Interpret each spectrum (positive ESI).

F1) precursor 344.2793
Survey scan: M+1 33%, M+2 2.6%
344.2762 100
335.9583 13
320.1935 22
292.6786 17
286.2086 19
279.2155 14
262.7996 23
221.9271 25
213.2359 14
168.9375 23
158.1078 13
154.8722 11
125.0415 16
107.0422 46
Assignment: Ion formula C19H38NO4+; adduct and structure open. This scan alone may not settle the call. Much of the strong signal is not assigned to this ion. Retention 20.7 min. Energy setting: 15.

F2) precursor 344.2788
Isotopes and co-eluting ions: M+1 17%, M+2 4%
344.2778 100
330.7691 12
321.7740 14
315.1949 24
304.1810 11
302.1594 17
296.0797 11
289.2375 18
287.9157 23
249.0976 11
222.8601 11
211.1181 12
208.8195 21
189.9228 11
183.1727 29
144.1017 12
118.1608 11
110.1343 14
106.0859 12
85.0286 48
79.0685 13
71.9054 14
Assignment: Main product ions: 289.2375 C16H33O4+, 183.1727 C12H23O+, 106.0859 C4H12NO2+, 85.0286 C4H5O2+. Ion formula probably C19H38NO4+. Much of the strong signal is not assigned to this ion. Retention 20.5 min. Energy setting: 15.

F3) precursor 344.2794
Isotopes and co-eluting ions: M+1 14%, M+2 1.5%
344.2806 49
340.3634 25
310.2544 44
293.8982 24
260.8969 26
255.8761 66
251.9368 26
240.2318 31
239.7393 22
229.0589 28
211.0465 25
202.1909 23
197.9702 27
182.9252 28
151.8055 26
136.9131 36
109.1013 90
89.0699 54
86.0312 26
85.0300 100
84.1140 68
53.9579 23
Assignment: Ion formula C19H38NO4+; adduct and structure open. This scan alone may not settle the call. Much of the strong signal is not assigned to this ion. Retention 20.9 min. Energy setting: 15.

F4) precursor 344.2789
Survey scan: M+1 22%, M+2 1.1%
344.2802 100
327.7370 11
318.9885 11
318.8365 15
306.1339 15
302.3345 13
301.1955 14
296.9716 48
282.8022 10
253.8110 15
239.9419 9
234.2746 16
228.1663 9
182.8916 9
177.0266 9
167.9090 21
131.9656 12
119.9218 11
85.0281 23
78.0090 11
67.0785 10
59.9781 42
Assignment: Ion formula C19H38NO4+; adduct and structure open. This scan alone may not settle the call. Much of the strong signal is not assigned to this ion. Retention 20.4 min. Energy setting: 15.

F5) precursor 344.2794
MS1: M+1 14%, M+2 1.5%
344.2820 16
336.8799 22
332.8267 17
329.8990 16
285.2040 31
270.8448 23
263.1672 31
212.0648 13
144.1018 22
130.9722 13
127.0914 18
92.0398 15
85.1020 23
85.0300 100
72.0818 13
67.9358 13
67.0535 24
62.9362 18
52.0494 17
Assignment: Mass differences fit C3H9N to 285.2040. Assigned ions: 285.2040 C16H29O4+, 85.1020 C6H13+, 67.0535 C5H7+. Ion formula C19H38NO4+; adduct and structure open. Much of the strong signal is not assigned to this ion. Retention 20.9 min. Energy setting: 15.

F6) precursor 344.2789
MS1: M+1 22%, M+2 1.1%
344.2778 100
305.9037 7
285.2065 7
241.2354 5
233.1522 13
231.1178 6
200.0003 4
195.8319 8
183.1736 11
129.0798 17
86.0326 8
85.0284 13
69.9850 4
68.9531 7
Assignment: Mass differences fit C3H9N to 285.2065. Ion formula C19H38NO4+; adduct and structure open. This scan alone may not settle the call. Retention 20.4 min. Energy setting: 15.

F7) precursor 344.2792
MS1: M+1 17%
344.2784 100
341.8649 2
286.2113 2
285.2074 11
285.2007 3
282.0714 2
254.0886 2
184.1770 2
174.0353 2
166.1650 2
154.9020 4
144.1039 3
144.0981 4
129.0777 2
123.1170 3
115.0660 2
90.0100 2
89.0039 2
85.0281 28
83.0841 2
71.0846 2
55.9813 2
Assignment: Mass differences fit C3H9N to 285.2074. Peaks explained: 285.2074 C16H29O4+, 85.0281 C4H5O2+. Ion formula probably C19H38NO4+. Likely class: Fatty Acyls. Retention 19.0 min. Energy setting: 15.

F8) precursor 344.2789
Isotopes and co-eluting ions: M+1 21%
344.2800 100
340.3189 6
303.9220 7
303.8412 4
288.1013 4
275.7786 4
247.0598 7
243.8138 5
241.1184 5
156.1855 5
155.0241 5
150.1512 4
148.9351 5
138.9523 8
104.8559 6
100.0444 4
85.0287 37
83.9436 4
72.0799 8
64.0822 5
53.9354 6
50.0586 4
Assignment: Assigned ions: 85.0287 C4H5O2+, 72.0799 C4H10N+. Ion formula probably C19H38NO4+. Retention 17.1 min. Energy setting: 15.

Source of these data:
Acquired on: Waters SYNAPT G2-S
